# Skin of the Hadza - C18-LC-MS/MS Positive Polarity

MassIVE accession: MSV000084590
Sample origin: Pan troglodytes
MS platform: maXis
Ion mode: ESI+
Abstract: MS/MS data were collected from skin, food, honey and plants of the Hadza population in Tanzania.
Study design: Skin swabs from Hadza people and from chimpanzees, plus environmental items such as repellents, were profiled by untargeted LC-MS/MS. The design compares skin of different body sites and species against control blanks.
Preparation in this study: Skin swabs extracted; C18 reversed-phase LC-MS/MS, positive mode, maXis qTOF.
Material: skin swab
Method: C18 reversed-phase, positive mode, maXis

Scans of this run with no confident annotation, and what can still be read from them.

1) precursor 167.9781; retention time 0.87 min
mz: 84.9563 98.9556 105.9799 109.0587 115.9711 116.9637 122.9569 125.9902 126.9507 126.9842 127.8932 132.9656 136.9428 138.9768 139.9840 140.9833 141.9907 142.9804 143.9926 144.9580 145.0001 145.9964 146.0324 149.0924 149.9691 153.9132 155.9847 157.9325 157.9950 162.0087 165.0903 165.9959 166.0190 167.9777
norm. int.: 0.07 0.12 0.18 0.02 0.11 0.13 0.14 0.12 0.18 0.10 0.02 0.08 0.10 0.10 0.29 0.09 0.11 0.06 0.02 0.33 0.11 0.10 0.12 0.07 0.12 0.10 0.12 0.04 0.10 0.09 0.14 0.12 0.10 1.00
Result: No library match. No formula scored well. Losses from the precursor: CO to 139.9840, CH3NO to 122.9569.

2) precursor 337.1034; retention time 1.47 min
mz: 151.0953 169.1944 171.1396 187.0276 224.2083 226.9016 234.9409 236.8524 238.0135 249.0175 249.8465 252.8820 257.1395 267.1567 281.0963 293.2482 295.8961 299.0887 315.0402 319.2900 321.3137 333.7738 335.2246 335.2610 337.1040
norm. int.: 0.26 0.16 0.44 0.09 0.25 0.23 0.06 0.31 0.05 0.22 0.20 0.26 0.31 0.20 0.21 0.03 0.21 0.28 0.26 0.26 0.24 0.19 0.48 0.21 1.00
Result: Ion formula probably C18H18NaO5+. This ion alone may not settle the call. Much of the strong signal is not assigned to this ion.

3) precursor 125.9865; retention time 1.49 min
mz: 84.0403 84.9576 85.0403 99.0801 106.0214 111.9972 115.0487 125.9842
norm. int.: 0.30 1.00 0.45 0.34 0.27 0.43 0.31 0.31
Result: Likely inorganic or metal-containing ion. This scan alone may not settle the call.
